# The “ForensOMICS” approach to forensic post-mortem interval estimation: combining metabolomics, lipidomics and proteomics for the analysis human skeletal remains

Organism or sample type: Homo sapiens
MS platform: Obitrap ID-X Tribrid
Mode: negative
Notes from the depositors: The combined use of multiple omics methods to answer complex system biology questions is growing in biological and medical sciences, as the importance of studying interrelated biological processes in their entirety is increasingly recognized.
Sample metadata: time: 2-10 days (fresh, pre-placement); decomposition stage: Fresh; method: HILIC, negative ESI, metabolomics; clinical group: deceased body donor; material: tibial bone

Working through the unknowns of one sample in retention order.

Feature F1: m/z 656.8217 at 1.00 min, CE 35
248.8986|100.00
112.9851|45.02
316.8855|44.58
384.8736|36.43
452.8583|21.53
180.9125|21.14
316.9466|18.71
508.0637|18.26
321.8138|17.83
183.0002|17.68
Likely inorganic or metal-containing ion. Confidence 0.80.

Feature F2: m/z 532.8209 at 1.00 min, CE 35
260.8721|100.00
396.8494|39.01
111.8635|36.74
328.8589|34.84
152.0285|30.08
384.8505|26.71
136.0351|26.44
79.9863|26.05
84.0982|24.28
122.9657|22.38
Likely inorganic or metal-containing ion. Confidence 0.65.

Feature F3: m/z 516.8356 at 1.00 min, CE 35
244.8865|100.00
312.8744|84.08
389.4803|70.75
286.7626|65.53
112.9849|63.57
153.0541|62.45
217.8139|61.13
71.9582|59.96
Likely inorganic or metal-containing ion. Confidence 0.65. The spectrum may be mixed.

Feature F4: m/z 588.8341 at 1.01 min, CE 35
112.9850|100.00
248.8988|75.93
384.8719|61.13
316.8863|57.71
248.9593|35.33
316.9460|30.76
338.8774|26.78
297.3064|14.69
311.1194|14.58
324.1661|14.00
Likely inorganic or metal-containing ion. Confidence 0.80. The spectrum may be mixed.

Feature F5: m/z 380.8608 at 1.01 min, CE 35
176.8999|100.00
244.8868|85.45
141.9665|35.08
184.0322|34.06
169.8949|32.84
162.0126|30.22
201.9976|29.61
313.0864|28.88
Likely inorganic or metal-containing ion. A better scan would help confirm this. Confidence 0.78. The spectrum may be mixed.

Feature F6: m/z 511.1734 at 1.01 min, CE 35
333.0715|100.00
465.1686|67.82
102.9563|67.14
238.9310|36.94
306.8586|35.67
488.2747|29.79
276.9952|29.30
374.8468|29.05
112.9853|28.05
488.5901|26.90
Formula candidates: C27H31N2O4S2- (67% of fragment height). Precursor loses CH2O2 to 465.1686. The spectrum may be mixed.

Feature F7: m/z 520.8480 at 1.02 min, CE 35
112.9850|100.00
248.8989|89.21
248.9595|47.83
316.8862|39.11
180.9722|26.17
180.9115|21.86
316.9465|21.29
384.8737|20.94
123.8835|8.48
Likely inorganic or metal-containing ion. Confidence 0.80. The spectrum may be mixed.

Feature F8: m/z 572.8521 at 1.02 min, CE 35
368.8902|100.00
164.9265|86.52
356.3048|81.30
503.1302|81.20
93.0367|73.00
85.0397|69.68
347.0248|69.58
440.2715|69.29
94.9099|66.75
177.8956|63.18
Likely inorganic or metal-containing ion. A better scan would help confirm this. Confidence 0.77.
